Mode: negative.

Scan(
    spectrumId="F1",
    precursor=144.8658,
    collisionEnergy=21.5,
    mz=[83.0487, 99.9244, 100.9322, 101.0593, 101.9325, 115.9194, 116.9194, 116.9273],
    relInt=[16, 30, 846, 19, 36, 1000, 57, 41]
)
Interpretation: Reads as inorganic or metal-containing ion. The spectrum may be mixed. Eluted at 8.0 min.

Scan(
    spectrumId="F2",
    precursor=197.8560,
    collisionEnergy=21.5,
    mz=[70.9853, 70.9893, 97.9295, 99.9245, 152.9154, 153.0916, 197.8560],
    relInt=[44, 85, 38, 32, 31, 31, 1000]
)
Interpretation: Reads as inorganic or metal-containing ion. Eluted at 8.0 min.

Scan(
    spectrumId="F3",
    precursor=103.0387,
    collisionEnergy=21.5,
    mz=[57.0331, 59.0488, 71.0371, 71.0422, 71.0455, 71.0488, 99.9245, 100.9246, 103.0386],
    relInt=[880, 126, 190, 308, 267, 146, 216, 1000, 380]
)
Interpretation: Losses from the precursor: CH2O2 to 57.0331. The spectrum may be mixed. Eluted at 8.0 min.

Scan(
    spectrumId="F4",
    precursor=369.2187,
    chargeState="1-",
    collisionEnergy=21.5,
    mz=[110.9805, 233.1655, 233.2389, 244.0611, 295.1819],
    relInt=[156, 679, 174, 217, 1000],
    ion=["", "C14H21N2O-", "", "", "C19H23N2O- loss of C3H6O2"]
)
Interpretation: Ion formula probably C22H29N2O3-. Eluted at 8.0 min.

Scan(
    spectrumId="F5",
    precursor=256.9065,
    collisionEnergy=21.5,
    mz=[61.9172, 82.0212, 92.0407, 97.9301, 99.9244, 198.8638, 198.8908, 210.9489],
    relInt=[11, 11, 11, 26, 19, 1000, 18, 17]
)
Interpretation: Reads as inorganic or metal-containing ion. This scan alone may not settle the call. Eluted at 8.0 min.

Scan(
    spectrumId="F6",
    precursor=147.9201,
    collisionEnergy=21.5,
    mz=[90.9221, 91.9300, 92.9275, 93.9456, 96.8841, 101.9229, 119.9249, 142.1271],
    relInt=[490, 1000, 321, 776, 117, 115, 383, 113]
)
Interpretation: Reads as inorganic or metal-containing ion. Eluted at 8.1 min.

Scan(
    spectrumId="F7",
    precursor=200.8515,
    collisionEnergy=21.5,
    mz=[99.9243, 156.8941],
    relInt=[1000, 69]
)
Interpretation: Reads as inorganic or metal-containing ion. This scan alone may not settle the call. The spectrum may be mixed. Eluted at 8.1 min.

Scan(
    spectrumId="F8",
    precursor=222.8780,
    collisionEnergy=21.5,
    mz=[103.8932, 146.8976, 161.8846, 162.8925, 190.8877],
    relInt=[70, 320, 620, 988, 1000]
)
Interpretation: Reads as inorganic or metal-containing ion. Eluted at 8.1 min.

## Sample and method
Source: Solanum lycopersicum
Instrument: Thermo Q Exactive Plus Orbitrap
Strain: Moneymaker
Material: roots
Treatment: control (no waterlogging)
Extract: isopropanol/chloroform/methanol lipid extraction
Method: C30 reversed phase, negative mode
Sample: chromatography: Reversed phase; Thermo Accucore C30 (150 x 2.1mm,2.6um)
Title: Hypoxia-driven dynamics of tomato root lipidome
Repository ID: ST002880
